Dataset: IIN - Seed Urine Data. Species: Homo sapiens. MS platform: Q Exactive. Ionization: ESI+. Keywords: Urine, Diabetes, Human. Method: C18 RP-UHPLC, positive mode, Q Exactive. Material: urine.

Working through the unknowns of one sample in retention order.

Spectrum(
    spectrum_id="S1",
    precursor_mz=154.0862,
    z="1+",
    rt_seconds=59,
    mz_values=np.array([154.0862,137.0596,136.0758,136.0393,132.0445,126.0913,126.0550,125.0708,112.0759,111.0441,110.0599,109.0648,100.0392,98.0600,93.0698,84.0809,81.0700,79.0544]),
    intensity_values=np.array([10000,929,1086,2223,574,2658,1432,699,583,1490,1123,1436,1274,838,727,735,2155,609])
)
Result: Tentative composition C8H12NO2+.
Peak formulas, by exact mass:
- 79.0544 = C6H7+ (C2H5NO2 lost)
- 81.0700 = C6H9+ (C2H3NO2 lost)
- 84.0809 = C5H10N+ (C3H2O2 lost)
- 93.0698 = C7H9+ (CH3NO2 lost)
- 98.0600 = C5H8NO+ (C3H4O lost)
- 100.0392 = C4H6NO2+ (C4H6 lost)
- 109.0648 = C7H9O+ (CH3NO lost)
- 110.0599 = C6H8NO+ (C2H4O lost)
- 111.0441 = C6H7O2+ (C2H5N lost)
- 112.0759 = C6H10NO+ (C2H2O lost)
- 126.0550 = C6H8NO2+ (C2H4 lost)
- 126.0913 = C7H12NO+ (CO lost)
- 136.0758 = C8H10NO+ (H2O lost)
- 137.0596 = C8H9O2+ (NH3 lost)
- 154.0862 = C8H12NO2+ precursor

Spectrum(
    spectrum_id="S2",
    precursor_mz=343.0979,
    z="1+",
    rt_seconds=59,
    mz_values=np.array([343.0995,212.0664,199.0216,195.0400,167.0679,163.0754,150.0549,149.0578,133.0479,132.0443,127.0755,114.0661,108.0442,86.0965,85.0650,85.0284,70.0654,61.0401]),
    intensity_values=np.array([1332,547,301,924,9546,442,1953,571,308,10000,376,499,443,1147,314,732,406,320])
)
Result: Fragments with one fitting formula: 86.0965 C5H12N+, 85.0284 C4H5O2+. No formula scored well. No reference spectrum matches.

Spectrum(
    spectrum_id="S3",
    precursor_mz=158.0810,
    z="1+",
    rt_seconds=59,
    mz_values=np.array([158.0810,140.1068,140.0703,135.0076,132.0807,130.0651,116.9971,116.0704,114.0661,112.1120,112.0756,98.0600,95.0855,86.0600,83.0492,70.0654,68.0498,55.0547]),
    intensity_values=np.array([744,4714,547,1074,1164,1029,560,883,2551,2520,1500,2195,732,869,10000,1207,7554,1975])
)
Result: Ion C7H12NO3+, likely [M+H]+ of C7H11NO3; structure open. This scan alone may not settle the call.
Peak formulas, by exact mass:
- 55.0547 = C4H7+ (C3H5NO3 lost)
- 68.0498 = C4H6N+ (C3H6O3 lost)
- 70.0654 = C4H8N+ (C3H4O3 lost)
- 83.0492 = C5H7O+ (C2H5NO2 lost)
- 86.0600 = C4H8NO+ (C3H4O2 lost)
- 98.0600 = C5H8NO+ (C2H4O2 lost)
- 112.0756 = C6H10NO+ (CH2O2 lost)
- 116.0704 = C5H10NO2+ (C2H2O lost)
- 140.0703 = C7H10NO2+ (H2O lost)
- 158.0810 = C7H12NO3+ precursor

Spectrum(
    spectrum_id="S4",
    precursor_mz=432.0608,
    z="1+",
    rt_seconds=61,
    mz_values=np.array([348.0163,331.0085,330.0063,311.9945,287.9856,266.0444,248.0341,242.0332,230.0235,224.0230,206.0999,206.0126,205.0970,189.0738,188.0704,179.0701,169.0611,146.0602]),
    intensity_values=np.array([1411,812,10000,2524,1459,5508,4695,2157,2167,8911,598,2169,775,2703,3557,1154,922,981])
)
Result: Fragments with one fitting formula: 169.0611 C7H9N2O3+. No formula scored well. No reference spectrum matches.

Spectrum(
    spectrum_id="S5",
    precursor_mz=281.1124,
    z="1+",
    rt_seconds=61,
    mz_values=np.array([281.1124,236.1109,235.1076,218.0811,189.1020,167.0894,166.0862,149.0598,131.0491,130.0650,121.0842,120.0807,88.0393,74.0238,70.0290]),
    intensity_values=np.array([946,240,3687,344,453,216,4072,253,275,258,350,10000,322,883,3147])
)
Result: Tentatively beta-aspartyl-phenylalanine, NC(CC(=O)NC(Cc1ccccc1)C(=O)O)C(=O)O (C13H16N2O5, [M+H]+).
Ranked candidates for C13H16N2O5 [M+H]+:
- beta-aspartyl-phenylalanine, NC(CC(=O)NC(Cc1ccccc1)C(=O)O)C(=O)O (0.62)
- Asp-Phe, NC(CC(=O)O)C(=O)NC(Cc1ccccc1)C(=O)O (0.05)
- other (0.33)
Peak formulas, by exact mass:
- 70.0290 = C3H4NO+
- 74.0238 = C2H4NO2+
- 120.0807 = C8H10N+ (C5H7NO5 lost)
- 166.0862 = C9H12NO2+ (C4H5NO3 lost)
- 189.1020 = C11H13N2O+ (C2H4O4 lost)
- 235.1076 = C12H15N2O3+ (CH2O2 lost)
- 281.1124 = C13H17N2O5+ precursor

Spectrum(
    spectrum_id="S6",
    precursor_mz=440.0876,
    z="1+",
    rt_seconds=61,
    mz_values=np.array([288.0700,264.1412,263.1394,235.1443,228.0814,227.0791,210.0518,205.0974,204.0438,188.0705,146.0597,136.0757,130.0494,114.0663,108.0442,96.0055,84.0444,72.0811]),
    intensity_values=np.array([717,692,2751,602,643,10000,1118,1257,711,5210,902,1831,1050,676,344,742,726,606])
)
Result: Fragments with one fitting formula: 136.0757 C8H10NO+, 130.0494 C5H8NO3+, 114.0663 C4H8N3O+, 84.0444 C4H6NO+, 72.0811 C4H10N+. Possible markers: 136.0757 (tyrosine immonium). Tentative formulas, best first: C16H20N5O6P2+ (96% of fragment height). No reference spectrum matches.

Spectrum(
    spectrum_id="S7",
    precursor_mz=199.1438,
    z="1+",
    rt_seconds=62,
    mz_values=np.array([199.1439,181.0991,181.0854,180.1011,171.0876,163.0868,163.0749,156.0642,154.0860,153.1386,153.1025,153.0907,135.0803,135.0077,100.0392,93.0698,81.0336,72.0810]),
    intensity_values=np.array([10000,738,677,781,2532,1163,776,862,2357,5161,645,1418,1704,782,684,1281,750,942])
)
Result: Ion formula C10H19N2O2+; adduct and structure open.
Ranked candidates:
- Homoveratrylamine, COc1ccc(CCN)cc1OC as [M+NH4]+ (0.30)
- 2-(3-cyanopropylamino)-4-methylpentanoic acid, CC(C)CC(NCCCC#N)C(=O)O as [M+H]+ (0.15)
- other (0.55)
Peak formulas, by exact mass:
- 72.0810 = C4H10N+ (C6H9NO2 lost)
- 81.0336 = C5H5O+ (C5H14N2O lost)
- 93.0698 = C7H9+ (C3H10N2O2 lost)
- 100.0392 = C4H6NO2+ (C6H13N lost)
- 135.0803 = C9H11O+ (CH8N2O lost)
- 153.0907 = C9H13O2+ (CH6N2 lost)
- 153.1025 = C8H13N2O+ (C2H6O lost)
- 153.1386 = C9H17N2+ (CH2O2 lost)
- 154.0860 = C8H12NO2+ (C2H7N lost)
- 199.1439 = C10H19N2O2+ precursor

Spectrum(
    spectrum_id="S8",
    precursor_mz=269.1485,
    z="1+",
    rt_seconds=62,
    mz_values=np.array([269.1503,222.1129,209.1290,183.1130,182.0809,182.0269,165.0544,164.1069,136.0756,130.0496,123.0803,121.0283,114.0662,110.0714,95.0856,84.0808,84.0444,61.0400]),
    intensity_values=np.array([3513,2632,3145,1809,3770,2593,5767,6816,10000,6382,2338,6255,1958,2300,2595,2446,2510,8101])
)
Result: Tentative composition C13H21N2O4+.
Peak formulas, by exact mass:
- 84.0444 = C4H6NO+ (C9H15NO3 lost)
- 84.0808 = C5H10N+ (C8H11NO4 lost)
- 95.0856 = C7H11+ (C6H10N2O4 lost)
- 121.0283 = C7H5O2+ (C6H16N2O2 lost)
- 123.0803 = C8H11O+ (C5H10N2O3 lost)
- 130.0496 = C5H8NO3+ (C8H13NO lost)
- 136.0756 = C8H10NO+ (C5H11NO3 lost)
- 164.1069 = C10H14NO+ (C3H7NO3 lost)
- 165.0544 = C9H9O3+ (C4H12N2O lost)
- 182.0809 = C9H12NO3+ (C4H9NO lost)
- 183.1130 = C9H15N2O2+ (C4H6O2 lost)
- 209.1290 = C11H17N2O2+ (C2H4O2 lost)
- 222.1129 = C12H16NO3+ (CH5NO lost)
- 269.1503 = C13H21N2O4+ precursor

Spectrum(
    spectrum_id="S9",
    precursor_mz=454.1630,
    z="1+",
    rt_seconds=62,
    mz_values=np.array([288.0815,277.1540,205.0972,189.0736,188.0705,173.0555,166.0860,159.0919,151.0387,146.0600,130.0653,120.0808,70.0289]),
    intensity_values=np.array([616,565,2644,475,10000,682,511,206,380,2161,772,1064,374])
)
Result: Fragments with one fitting formula: 173.0555 C6H9N2O4+, 130.0653 C9H8N+, 120.0808 C8H10N+. Tentative formulas, best first: C20H28N3O7S+ (98% of fragment height). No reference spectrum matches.

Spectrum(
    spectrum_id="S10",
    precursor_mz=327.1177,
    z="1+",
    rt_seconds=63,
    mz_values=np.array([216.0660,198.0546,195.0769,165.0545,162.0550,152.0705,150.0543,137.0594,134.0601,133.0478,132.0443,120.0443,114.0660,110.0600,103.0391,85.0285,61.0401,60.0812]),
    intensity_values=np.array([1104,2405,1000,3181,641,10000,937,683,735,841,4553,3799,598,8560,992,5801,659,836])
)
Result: Ion C14H19N2O7+, likely [M+H]+ of C14H18N2O7; structure open.
Peak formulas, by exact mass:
- 60.0812 = C3H10N+
- 85.0285 = C4H5O2+
- 103.0391 = C4H7O3+
- 110.0600 = C6H8NO+
- 120.0443 = C7H6NO+
- 132.0443 = C8H6NO+ (C6H13NO6 lost)
- 134.0601 = C8H8NO+ (C6H11NO6 lost)
- 137.0594 = C8H9O2+ (C6H10N2O5 lost)
- 150.0543 = C8H8NO2+ (C6H11NO5 lost)
- 152.0705 = C8H10NO2+ (C6H9NO5 lost)
- 162.0550 = C9H8NO2+ (C5H11NO5 lost)
- 165.0545 = C9H9O3+ (C5H10N2O4 lost)
- 195.0769 = C9H11N2O3+ (C5H8O4 lost)
- 198.0546 = C12H8NO2+ (C2H11NO5 lost)
- 216.0660 = C12H10NO3+ (C2H9NO4 lost)

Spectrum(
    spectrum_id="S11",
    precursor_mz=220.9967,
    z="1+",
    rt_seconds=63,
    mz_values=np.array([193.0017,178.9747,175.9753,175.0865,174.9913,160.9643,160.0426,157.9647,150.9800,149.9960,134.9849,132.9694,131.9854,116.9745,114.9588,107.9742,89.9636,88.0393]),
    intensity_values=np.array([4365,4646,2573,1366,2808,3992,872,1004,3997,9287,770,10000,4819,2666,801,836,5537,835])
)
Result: Reads as inorganic or metal-containing ion.

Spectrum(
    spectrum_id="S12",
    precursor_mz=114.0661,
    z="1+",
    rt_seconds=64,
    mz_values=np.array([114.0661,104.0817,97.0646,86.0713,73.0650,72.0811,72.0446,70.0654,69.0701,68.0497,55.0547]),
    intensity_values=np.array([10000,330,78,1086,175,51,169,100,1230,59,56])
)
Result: Ion formula C4H8N3O+; adduct and structure open. This scan alone may not settle the call.

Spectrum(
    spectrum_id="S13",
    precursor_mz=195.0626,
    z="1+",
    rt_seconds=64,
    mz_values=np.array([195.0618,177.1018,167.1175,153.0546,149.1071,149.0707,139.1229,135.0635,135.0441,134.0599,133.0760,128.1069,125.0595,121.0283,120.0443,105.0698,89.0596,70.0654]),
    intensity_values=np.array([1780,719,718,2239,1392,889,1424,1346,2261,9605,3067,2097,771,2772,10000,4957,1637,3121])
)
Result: Fragments with one fitting formula: 153.0546 C8H9O3+, 125.0595 C7H9O2+, 89.0596 C4H9O2+. Possible markers: 89.0596 (polyethylene glycol unit). No formula scored well. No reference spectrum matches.

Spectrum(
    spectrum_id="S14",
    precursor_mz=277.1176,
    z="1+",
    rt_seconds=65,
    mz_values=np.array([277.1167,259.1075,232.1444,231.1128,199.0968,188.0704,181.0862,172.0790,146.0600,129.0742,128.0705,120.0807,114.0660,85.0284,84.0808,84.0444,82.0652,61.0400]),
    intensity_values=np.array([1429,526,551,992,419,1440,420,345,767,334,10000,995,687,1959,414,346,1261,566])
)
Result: Tentative composition C14H17N2O4+.
Peak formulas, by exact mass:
- 82.0652 = C5H8N+ (C9H9NO4 lost)
- 84.0808 = C5H10N+ (C9H7NO4 lost)
- 85.0284 = C4H5O2+ (C10H12N2O2 lost)
- 120.0807 = C8H10N+ (C6H7NO4 lost)
- 128.0705 = C6H10NO2+ (C8H7NO2 lost)
- 146.0600 = C9H8NO+ (C5H9NO3 lost)
- 181.0862 = C10H13O3+ (C4H4N2O lost)
- 188.0704 = C11H10NO2+ (C3H7NO2 lost)
- 199.0968 = C10H15O4+ (C4H2N2 lost)
- 231.1128 = C13H15N2O2+ (CH2O2 lost)
- 259.1075 = C14H15N2O3+ (H2O lost)
- 277.1167 = C14H17N2O4+ precursor

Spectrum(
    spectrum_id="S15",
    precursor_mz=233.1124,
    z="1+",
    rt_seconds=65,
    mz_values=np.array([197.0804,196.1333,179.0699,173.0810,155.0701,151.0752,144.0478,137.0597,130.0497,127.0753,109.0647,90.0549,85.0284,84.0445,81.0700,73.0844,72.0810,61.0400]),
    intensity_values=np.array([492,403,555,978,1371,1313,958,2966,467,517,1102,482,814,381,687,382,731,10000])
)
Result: Fragments with one fitting formula: 155.0701 C8H11O3+, 127.0753 C7H11O2+, 85.0284 C4H5O2+, 81.0700 C6H9+, 72.0810 C4H10N+. Tentative formulas, best first: C9H17N2O5+ (78% of fragment height). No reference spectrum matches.

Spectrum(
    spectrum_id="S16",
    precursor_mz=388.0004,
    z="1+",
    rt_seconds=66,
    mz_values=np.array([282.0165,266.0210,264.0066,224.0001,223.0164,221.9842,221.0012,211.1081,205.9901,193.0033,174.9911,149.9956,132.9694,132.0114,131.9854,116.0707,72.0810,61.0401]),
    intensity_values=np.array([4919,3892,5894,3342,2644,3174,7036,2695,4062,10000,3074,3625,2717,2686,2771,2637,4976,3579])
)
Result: Likely iron adduct ion: FeC18H10N3O4+.

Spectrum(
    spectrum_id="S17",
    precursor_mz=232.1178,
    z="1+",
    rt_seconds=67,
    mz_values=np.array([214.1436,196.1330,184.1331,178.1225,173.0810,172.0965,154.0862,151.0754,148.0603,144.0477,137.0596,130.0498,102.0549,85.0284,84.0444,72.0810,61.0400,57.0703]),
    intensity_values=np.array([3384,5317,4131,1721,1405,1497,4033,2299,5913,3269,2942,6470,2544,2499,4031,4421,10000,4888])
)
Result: Ion C10H18NO5+, likely [M+H]+ of C10H17NO5; structure open. Likely class: Carboxylic acids and derivatives.
Ranked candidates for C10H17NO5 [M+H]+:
- CC(C)CC(=O)NC(CCC(=O)O)C(=O)O (0.19)
- 2-(2-methylbutanoylamino)pentanedioic acid, CCC(C)C(=O)NC(CCC(=O)O)C(=O)O (0.10)
- other (0.71)
Peak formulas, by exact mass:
- 57.0703 = C4H9+ (C6H9NO5 lost)
- 72.0810 = C4H10N+ (C6H8O5 lost)
- 84.0444 = C4H6NO+ (C6H12O4 lost)
- 85.0284 = C4H5O2+ (C6H13NO3 lost)
- 102.0549 = C4H8NO2+ (C6H10O3 lost)
- 130.0498 = C5H8NO3+ (C5H10O2 lost)
- 137.0596 = C8H9O2+ (C2H9NO3 lost)
- 148.0603 = C5H10NO4+ (C5H8O lost)
- 151.0754 = C9H11O2+ (CH7NO3 lost)
- 154.0862 = C8H12NO2+ (C2H6O3 lost)
- 172.0965 = C8H14NO3+ (C2H4O2 lost)
- 173.0810 = C8H13O4+ (C2H5NO lost)

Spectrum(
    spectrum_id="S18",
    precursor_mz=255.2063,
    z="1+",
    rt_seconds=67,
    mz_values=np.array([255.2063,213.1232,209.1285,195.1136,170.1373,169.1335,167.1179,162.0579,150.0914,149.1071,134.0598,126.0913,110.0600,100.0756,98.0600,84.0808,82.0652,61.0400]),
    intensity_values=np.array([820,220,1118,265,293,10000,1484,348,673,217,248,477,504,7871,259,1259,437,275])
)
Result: Tentative composition C14H27N2O2+.
Peak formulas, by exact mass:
- 82.0652 = C5H8N+ (C9H19NO2 lost)
- 84.0808 = C5H10N+ (C9H17NO2 lost)
- 100.0756 = C5H10NO+ (C9H17NO lost)
- 110.0600 = C6H8NO+ (C8H19NO lost)
- 126.0913 = C7H12NO+ (C7H15NO lost)
- 167.1179 = C9H15N2O+ (C5H12O lost)
- 169.1335 = C9H17N2O+ (C5H10O lost)
- 255.2063 = C14H27N2O2+ precursor

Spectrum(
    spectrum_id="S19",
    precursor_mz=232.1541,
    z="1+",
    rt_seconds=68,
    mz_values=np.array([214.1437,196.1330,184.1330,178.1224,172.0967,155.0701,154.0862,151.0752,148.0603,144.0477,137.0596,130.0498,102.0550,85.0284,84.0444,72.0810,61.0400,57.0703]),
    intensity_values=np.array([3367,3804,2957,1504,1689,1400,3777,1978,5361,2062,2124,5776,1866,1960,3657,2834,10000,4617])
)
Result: Ion formula C11H22NO4+; adduct and structure open. Likely class: Carboxylic acids and derivatives.
Peak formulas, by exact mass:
- 57.0703 = C4H9+ (C7H13NO4 lost)
- 72.0810 = C4H10N+ (C7H12O4 lost)
- 84.0444 = C4H6NO+ (C7H16O3 lost)
- 85.0284 = C4H5O2+ (C7H17NO2 lost)
- 102.0550 = C4H8NO2+ (C7H14O2 lost)
- 130.0498 = C5H8NO3+ (C6H14O lost)
- 137.0596 = C8H9O2+ (C3H13NO2 lost)
- 148.0603 = C5H10NO4+ (C6H12 lost)
- 151.0752 = C9H11O2+ (C2H11NO2 lost)
- 154.0862 = C8H12NO2+ (C3H10O2 lost)
- 155.0701 = C8H11O3+ (C3H11NO lost)
- 172.0967 = C8H14NO3+ (C3H8O lost)
- 178.1224 = C11H16NO+ (3 H2O lost)
- 184.1330 = C10H18NO2+ (CH4O2 lost)
- 196.1330 = C11H18NO2+ (2 H2O lost)
- 214.1437 = C11H20NO3+ (H2O lost)

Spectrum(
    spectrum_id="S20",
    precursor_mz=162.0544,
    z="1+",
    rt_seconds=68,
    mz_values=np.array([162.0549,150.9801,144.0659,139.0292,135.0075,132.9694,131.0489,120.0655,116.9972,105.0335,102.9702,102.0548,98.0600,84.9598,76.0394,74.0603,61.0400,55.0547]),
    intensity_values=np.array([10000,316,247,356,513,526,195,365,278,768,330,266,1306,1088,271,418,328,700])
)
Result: Tentative composition C9H8NO2+. This scan alone may not settle the call.

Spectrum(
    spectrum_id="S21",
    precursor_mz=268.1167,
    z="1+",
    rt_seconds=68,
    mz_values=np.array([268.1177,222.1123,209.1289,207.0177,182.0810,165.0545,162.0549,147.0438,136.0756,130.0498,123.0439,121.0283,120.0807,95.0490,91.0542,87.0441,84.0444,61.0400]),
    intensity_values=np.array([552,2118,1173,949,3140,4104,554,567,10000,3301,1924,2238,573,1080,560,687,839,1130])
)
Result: [M+H]+ of C13H17NO5; a weak lead is O=C(CCCO)NC(Cc1ccc(O)cc1)C(=O)O or something close to it. Likely class: Carboxylic acids and derivatives.
Peak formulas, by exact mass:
- 84.0444 = C4H6NO+ (C9H12O4 lost)
- 87.0441 = C4H7O2+ (C9H11NO3 lost)
- 91.0542 = C7H7+ (C6H11NO5 lost)
- 95.0490 = C6H7O+ (C7H11NO4 lost)
- 120.0807 = C8H10N+ (C5H8O5 lost)
- 121.0283 = C7H5O2+ (C6H13NO3 lost)
- 123.0439 = C7H7O2+ (C6H11NO3 lost)
- 130.0498 = C5H8NO3+ (C8H10O2 lost)
- 136.0756 = C8H10NO+ (C5H8O4 lost)
- 147.0438 = C9H7O2+ (C4H11NO3 lost)
- 162.0549 = C9H8NO2+ (C4H10O3 lost)
- 165.0545 = C9H9O3+ (C4H9NO2 lost)
- 182.0810 = C9H12NO3+ (C4H6O2 lost)
- 222.1123 = C12H16NO3+ (CH2O2 lost)
- 268.1177 = C13H18NO5+ precursor

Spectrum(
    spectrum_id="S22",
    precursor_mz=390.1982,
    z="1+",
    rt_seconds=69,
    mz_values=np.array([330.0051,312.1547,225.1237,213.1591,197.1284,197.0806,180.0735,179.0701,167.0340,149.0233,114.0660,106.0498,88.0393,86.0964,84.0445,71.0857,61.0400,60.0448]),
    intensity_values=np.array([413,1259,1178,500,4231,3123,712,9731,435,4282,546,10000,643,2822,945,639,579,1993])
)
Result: Fragments with one fitting formula: 114.0660 C4H8N3O+, 106.0498 C3H8NO3+, 88.0393 C3H6NO2+, 86.0964 C5H12N+, 84.0445 C4H6NO+, 71.0857 C5H11+, 60.0448 C2H6NO+. Possible markers: 86.0964 (leucine or isoleucine immonium). No formula scored well. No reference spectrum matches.

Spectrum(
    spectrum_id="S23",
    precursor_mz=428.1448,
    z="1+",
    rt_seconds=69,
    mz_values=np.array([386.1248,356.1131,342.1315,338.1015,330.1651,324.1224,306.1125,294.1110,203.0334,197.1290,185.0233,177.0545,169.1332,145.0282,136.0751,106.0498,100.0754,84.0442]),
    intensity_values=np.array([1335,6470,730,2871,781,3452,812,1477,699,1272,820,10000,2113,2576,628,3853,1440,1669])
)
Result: Tentative formulas, best first: C21H22N3O7+ (94% of fragment height). The first would be C21H21N3O7 as [M+H]+. Under C21H22N3O7+: peaks explained: 386.1248 C20H20NO7+, 356.1131 C19H18NO6+, 338.1015 C19H16NO5+, 324.1224 C19H18NO4+, 306.1125 C19H16NO3+, 294.1110 C18H16NO3+, 203.0334 C11H7O4+, 177.0545 C10H9O3+, 145.0282 C9H5O2+, 136.0751 C8H10NO+, 106.0498 C3H8NO3+, 100.0754 C5H10NO+, 84.0442 C4H6NO+. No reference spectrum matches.

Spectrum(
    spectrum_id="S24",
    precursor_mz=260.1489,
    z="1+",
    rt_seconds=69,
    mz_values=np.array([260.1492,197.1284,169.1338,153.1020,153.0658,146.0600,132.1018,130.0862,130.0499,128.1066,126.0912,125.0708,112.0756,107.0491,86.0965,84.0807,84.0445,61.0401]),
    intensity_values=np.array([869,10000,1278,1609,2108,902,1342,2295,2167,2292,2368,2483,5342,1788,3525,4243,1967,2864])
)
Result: Ion C12H22NO5+, likely [M+H]+ of C12H21NO5; structure open. This scan alone may not settle the call.
Peak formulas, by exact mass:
- 84.0445 = C4H6NO+ (C8H16O4 lost)
- 84.0807 = C5H10N+ (C7H12O5 lost)
- 86.0965 = C5H12N+ (C7H10O5 lost)
- 107.0491 = C7H7O+ (C5H15NO4 lost)
- 112.0756 = C6H10NO+ (C6H12O4 lost)
- 126.0912 = C7H12NO+ (C5H10O4 lost)
- 128.1066 = C7H14NO+ (C5H8O4 lost)
- 130.0499 = C5H8NO3+ (C7H14O2 lost)
- 130.0862 = C6H12NO2+ (C6H10O3 lost)
- 132.1018 = C6H14NO2+ (C6H8O3 lost)
- 146.0600 = C9H8NO+ (C3H14O4 lost)
- 260.1492 = C12H22NO5+ precursor

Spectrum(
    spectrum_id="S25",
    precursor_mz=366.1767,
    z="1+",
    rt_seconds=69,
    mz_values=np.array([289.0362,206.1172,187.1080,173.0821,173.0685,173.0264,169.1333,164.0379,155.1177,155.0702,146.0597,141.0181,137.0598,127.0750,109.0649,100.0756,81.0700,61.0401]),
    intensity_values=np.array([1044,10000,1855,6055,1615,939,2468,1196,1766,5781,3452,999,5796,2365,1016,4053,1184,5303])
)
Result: Fragments with one fitting formula: 173.0821 C9H9N4+, 169.1333 C9H17N2O+, 155.1177 C8H15N2O+, 155.0702 C8H11O3+, 109.0649 C7H9O+, 100.0756 C5H10NO+, 81.0700 C6H9+. Tentative formulas, best first: C16H24N5O5+ (90% of fragment height). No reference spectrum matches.
